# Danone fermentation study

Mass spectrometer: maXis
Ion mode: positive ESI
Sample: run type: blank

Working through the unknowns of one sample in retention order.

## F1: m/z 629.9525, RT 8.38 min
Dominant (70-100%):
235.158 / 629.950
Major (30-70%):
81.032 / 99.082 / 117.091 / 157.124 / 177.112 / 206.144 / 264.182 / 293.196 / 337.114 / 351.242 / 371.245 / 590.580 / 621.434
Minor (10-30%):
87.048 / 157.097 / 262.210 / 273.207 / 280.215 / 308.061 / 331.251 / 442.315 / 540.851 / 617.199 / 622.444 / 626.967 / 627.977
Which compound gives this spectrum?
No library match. No formula scored well. Fragments with one fitting formula: 157.097 C7H13N2O2+, 117.091 C6H13O2+.

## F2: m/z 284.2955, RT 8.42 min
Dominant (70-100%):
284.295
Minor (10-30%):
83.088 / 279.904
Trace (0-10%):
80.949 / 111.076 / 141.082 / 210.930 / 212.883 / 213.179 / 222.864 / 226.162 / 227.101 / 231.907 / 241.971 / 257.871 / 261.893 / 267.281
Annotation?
Tentative composition C18H38NO+. A better scan would help confirm this.

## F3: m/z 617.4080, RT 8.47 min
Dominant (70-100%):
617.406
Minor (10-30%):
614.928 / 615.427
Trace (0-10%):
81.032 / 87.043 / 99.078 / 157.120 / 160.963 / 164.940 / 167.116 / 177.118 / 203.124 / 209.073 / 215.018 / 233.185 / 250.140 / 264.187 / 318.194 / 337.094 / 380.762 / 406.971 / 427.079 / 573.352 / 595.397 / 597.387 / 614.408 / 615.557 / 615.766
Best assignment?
Tentative composition C36H57O8+. A better scan would help confirm this.
